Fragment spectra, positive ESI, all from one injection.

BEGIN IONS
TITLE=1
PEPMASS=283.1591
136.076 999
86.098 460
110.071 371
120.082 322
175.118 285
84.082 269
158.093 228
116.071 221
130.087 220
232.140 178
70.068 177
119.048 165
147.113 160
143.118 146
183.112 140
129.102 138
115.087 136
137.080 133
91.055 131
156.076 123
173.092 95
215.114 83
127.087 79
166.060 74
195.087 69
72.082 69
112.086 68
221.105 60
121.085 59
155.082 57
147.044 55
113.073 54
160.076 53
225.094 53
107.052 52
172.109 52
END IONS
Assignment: Fragments with one fitting formula: 143.118 C7H15N2O+, 127.087 C6H11N2O+, 115.087 C5H11N2O+, 110.071 C5H8N3+, 91.055 C7H7+. No formula scored well. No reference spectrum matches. tR 2.9 min.

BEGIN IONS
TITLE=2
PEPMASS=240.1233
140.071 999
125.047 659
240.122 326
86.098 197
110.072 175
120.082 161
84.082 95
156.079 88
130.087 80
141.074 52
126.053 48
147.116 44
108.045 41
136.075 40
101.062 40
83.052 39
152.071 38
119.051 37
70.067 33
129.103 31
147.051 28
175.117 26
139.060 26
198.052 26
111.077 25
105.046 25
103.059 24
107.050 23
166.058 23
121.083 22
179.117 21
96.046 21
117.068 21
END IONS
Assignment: C12H18NO4+; most likely C12H17NO4 as [M+H]+. No structure assigned. A better scan would help confirm this. tR 2.9 min.
Peak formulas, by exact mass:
- m/z 240.122 C12H18NO4+ precursor
- m/z 140.071 C7H10NO2+ (loss of C5H8O2)
- m/z 130.087 C6H12NO2+ (loss of C6H6O2)
- m/z 125.047 C6H7NO2+•
- m/z 108.045 C6H6NO+ (loss of C6H12O3)

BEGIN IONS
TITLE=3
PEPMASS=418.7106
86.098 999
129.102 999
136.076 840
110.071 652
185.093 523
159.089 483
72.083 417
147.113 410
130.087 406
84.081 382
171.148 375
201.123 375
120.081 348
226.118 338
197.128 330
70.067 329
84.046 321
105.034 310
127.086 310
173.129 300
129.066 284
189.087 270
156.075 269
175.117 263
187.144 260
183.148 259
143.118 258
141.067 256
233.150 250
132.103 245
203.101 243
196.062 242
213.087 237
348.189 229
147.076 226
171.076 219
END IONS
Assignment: Fragments with one fitting formula: 173.129 C8H17N2O2+, 171.076 C7H11N2O3+, 147.113 C6H15N2O2+, 147.076 C5H11N2O3+, 132.103 C6H14NO2+, 130.087 C6H12NO2+, 129.066 C5H9N2O2+, 110.071 C5H8N3+, 84.081 C5H10N+. No formula scored well. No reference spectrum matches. tR 2.9 min.

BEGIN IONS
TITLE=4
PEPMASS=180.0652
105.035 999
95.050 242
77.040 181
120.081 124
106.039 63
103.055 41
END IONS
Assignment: Ion formula C9H10NO3+; adduct and structure open. May be an in-source fragment. Much of the strong signal is not assigned to this ion. tR 2.9 min.

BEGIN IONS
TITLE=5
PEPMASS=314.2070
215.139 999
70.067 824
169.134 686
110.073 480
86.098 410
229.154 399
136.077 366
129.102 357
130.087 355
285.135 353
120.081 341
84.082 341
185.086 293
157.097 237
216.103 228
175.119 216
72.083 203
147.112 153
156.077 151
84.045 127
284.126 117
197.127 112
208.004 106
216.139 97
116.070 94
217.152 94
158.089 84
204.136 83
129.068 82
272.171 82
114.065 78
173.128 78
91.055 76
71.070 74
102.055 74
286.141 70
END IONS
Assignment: Tentatively Pro-Val-Val, CC(C)C(NC(=O)C(NC(=O)C1CCCN1)C(C)C)C(=O)O or a related isomer (C15H27N3O4, [M+H]+). A better scan would help confirm this. tR 2.9 min.
Peak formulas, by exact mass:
- m/z 229.154 C11H21N2O3+ (loss of C4H7NO)
- m/z 216.139 C14H18NO+ (loss of CH10N2O3)
- m/z 215.139 C10H19N2O3+ (loss of C5H9NO)
- m/z 173.128 C8H17N2O2+ (loss of C7H11NO2)
- m/z 169.134 C9H17N2O+ (loss of C6H11NO3)
- m/z 157.097 C7H13N2O2+ (loss of C8H15NO2)
- m/z 156.077 C6H10N3O2+ (loss of C9H18O2)
- m/z 147.112 C6H15N2O2+ (loss of C9H13NO2)
- m/z 130.087 C6H12NO2+ (loss of C9H16N2O2)
- m/z 116.070 C5H10NO2+ (loss of C10H18N2O2)
- m/z 102.055 C4H8NO2+
- m/z 91.055 C7H7+
- m/z 84.045 C4H6NO+
Ranked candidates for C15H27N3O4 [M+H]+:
- Pro-Val-Val, CC(C)C(NC(=O)C(NC(=O)C1CCCN1)C(C)C)C(=O)O 59%
- not listed 41%

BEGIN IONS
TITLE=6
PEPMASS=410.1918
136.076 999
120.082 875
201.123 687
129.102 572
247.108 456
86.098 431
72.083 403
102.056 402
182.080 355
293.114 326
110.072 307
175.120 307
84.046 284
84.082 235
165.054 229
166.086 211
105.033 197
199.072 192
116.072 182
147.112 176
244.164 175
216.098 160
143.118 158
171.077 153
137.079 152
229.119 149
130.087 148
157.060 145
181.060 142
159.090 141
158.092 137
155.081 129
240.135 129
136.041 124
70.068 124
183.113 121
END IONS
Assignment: Tentatively Glu-Val-Tyr, CC(C)C(NC(=O)C(N)CCC(=O)O)C(=O)NC(Cc1ccc(O)cc1)C(=O)O or a related isomer (C19H27N3O7, [M+H]+). tR 2.9 min.
Peak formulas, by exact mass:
- m/z 293.114 C14H17N2O5+ (loss of C5H11NO2)
- m/z 247.108 C13H15N2O3+ (loss of C6H13NO4)
- m/z 240.135 C11H18N3O3+ (loss of C8H10O4)
- m/z 229.119 C10H17N2O4+ (loss of C9H11NO3)
- m/z 216.098 C8H14N3O4+ (loss of C11H14O3)
- m/z 201.123 C9H17N2O3+
- m/z 199.072 C8H11N2O4+
- m/z 183.113 C9H15N2O2+
- m/z 181.060 C8H9N2O3+
- m/z 171.077 C7H11N2O3+
- m/z 165.054 C9H9O3+
- m/z 158.092 C6H12N3O2+
- m/z 157.060 C6H9N2O3+
- m/z 155.081 C7H11N2O2+
- m/z 143.118 C7H15N2O+
- m/z 130.087 C6H12NO2+
- m/z 110.072 C5H8N3+
- m/z 105.033 C7H5O+
Ranked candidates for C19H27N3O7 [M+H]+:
- Glu-Val-Tyr, CC(C)C(NC(=O)C(N)CCC(=O)O)C(=O)NC(Cc1ccc(O)cc1)C(=O)O 8%
- Val-Glu-Tyr, CC(C)C(N)C(=O)NC(CCC(=O)O)C(=O)NC(Cc1ccc(O)cc1)C(=O)O 5%
- not listed 87%

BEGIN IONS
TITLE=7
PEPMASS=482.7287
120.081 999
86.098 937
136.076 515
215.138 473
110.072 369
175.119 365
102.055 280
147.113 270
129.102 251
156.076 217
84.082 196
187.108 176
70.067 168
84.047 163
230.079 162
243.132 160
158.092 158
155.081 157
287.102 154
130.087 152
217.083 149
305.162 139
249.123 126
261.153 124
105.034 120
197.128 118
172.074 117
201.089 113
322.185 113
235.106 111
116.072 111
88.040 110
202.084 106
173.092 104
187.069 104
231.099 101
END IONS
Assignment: Fragments with one fitting formula: 173.092 C7H13N2O3+, 158.092 C6H12N3O2+, 147.113 C6H15N2O2+, 130.087 C6H12NO2+, 110.072 C5H8N3+, 102.055 C4H8NO2+. No formula scored well. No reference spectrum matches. tR 2.9 min.

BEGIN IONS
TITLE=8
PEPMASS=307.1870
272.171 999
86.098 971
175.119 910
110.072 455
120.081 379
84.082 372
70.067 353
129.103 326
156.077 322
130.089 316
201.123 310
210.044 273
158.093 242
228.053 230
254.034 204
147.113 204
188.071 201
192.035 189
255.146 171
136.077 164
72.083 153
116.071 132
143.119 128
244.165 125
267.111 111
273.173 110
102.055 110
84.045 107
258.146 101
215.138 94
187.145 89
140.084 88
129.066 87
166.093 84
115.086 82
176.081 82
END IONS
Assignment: Fragments with one fitting formula: 158.093 C6H12N3O2+, 156.077 C6H10N3O2+, 147.113 C6H15N2O2+, 129.066 C5H9N2O2+, 116.071 C5H10NO2+, 102.055 C4H8NO2+, 84.045 C4H6NO+. No formula scored well. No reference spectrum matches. tR 2.9 min.

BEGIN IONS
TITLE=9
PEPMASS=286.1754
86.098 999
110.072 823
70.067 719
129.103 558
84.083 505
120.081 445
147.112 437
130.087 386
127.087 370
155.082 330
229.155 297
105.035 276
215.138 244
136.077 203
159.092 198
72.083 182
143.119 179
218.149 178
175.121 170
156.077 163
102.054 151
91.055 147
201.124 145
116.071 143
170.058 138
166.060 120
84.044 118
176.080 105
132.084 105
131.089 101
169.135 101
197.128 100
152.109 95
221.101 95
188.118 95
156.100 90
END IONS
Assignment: Fragments with one fitting formula: 156.077 C6H10N3O2+, 155.082 C7H11N2O2+, 130.087 C6H12NO2+, 127.087 C6H11N2O+, 116.071 C5H10NO2+, 110.072 C5H8N3+, 91.055 C7H7+, 84.044 C4H6NO+. No formula scored well. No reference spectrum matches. tR 2.9 min.

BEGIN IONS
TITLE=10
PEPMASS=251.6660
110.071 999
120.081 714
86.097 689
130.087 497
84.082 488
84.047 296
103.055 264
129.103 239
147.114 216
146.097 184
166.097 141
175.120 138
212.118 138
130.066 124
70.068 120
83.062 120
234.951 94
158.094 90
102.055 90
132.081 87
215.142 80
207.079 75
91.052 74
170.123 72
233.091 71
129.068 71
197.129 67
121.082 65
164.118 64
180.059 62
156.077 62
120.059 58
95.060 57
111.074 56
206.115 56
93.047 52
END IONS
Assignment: No formula scored well. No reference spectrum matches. tR 2.9 min.

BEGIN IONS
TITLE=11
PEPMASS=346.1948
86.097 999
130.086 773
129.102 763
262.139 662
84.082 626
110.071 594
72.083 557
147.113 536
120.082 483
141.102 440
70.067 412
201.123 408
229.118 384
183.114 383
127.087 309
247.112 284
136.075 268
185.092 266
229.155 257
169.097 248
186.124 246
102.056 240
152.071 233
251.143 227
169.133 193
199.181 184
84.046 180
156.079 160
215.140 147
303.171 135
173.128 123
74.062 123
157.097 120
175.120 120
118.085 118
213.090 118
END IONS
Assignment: Fragments with one fitting formula: 173.128 C8H17N2O2+, 147.113 C6H15N2O2+, 141.102 C7H13N2O+, 130.086 C6H12NO2+, 127.087 C6H11N2O+, 110.071 C5H8N3+. No formula scored well. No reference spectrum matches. tR 2.9 min.

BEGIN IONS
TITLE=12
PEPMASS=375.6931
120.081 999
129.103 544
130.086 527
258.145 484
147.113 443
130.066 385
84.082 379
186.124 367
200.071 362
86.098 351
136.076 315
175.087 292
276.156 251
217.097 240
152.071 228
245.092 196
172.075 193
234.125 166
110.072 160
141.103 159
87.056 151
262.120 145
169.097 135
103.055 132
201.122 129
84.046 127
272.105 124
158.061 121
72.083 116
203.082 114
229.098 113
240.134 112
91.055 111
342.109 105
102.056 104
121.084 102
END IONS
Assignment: Fragments with one fitting formula: 169.097 C8H13N2O2+, 152.071 C8H10NO2+, 147.113 C6H15N2O2+, 141.103 C7H13N2O+, 130.086 C6H12NO2+, 130.066 C9H8N+, 110.072 C5H8N3+. No formula scored well. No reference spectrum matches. tR 3.0 min.

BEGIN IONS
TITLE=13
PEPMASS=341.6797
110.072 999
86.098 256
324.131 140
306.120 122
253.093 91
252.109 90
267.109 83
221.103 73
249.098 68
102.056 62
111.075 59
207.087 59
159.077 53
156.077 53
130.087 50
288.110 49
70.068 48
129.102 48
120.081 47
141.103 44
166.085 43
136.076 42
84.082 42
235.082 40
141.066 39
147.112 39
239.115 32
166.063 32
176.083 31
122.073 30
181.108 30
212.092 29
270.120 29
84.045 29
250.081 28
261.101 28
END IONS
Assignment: Fragments with one fitting formula: 110.072 C5H8N3+, 102.056 C4H8NO2+. No formula scored well. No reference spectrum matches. tR 3.0 min.

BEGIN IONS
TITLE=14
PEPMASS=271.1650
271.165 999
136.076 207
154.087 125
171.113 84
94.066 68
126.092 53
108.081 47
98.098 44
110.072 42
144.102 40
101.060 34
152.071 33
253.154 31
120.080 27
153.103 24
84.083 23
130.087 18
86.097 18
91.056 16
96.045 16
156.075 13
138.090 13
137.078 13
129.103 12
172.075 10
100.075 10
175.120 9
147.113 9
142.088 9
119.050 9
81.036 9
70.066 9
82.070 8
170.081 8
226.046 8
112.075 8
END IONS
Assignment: C13H23N2O4+; most likely C13H22N2O4 as [M+H]+. No structure assigned. tR 3.0 min.
Peak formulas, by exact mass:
- m/z 271.165 C13H23N2O4+ precursor
- m/z 253.154 C13H21N2O3+ (loss of H2O)
- m/z 171.113 C8H15N2O2+ (loss of C5H8O2)
- m/z 154.087 C8H12NO2+ (loss of C5H11NO2)
- m/z 153.103 C8H13N2O+ (loss of C5H10O3)
- m/z 152.071 C8H10NO2+ (loss of C5H13NO2)
- m/z 147.113 C6H15N2O2+ (loss of C7H8O2)
- m/z 144.102 C7H14NO2+ (loss of C6H9NO2)
- m/z 130.087 C6H12NO2+ (loss of C7H11NO2)
- m/z 126.092 C7H12NO+ (loss of C6H11NO3)
- m/z 119.050 C8H7O+ (loss of C5H16N2O3)
- m/z 108.081 C7H10N+ (loss of C6H13NO4)
- m/z 101.060 C5H9O2+ (loss of C8H14N2O2)
- m/z 100.075 C5H10NO+ (loss of C8H13NO3)
- m/z 96.045 C5H6NO+ (loss of C8H17NO3)
- m/z 86.097 C5H12N+ (loss of C8H11NO4)
Ranked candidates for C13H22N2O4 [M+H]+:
- O=C(O)CCCCN=CCC=NCCCCC(=O)O (in silico) 10%
- not listed 90%

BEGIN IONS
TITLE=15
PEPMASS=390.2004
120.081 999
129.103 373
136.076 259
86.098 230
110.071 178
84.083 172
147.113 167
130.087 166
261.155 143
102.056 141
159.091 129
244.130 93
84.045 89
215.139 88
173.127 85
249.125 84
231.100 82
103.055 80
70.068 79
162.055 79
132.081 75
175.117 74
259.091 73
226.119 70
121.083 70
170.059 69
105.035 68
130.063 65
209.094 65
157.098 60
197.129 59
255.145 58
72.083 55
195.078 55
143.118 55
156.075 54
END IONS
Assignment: Fragments with one fitting formula: 157.098 C7H13N2O2+, 147.113 C6H15N2O2+, 143.118 C7H15N2O+, 132.081 C9H10N+, 130.087 C6H12NO2+, 110.071 C5H8N3+, 102.056 C4H8NO2+, 84.045 C4H6NO+. No formula scored well. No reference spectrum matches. tR 3.0 min.

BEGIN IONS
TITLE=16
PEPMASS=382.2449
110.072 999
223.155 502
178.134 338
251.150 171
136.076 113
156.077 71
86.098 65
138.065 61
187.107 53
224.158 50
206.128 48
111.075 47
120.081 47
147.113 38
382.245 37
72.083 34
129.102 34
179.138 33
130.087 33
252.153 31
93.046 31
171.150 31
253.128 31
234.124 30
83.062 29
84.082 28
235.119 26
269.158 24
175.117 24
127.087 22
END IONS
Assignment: Tentatively CCC(C)C(NC(=O)C(NC(=O)C(N)Cc1cnc[nH]1)C(C)CC)C(=O)O or a related isomer (C18H31N5O4, [M+H]+). Likely class: Polypeptides. tR 3.0 min.
Peak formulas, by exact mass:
- m/z 382.245 C18H32N5O4+ precursor
- m/z 251.150 C12H19N4O2+ (loss of C6H13NO2)
- m/z 223.155 C11H19N4O+ (loss of C7H13NO3)
- m/z 206.128 C11H16N3O+ (loss of C7H16N2O3)
- m/z 187.107 C8H15N2O3+ (loss of C10H17N3O)
- m/z 178.134 C10H16N3+
- m/z 156.077 C6H10N3O2+
- m/z 110.072 C5H8N3+
Ranked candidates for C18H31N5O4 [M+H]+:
- CC(C)CC(NC(=O)C(CC(C)C)NC(=O)C(N)Cc1cnc[nH]1)C(=O)O 16%
- CCC(C)C(NC(=O)C(CC(C)C)NC(=O)C(N)Cc1cnc[nH]1)C(=O)O 8%
- CCC(C)C(NC(=O)C(NC(=O)C(N)Cc1cnc[nH]1)C(C)CC)C(=O)O 8%
- CCC(C)C(NC(=O)C(N)Cc1cnc[nH]1)C(=O)NC(CC(C)C)C(=O)O 6%
- not listed 62%

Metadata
Source: Mus musculus
MS platform: maXis
Preparation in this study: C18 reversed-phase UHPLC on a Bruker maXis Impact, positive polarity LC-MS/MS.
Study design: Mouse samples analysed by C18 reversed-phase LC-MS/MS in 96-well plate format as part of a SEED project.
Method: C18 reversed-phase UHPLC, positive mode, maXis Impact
Data set: SEED - select analysis files
Accession: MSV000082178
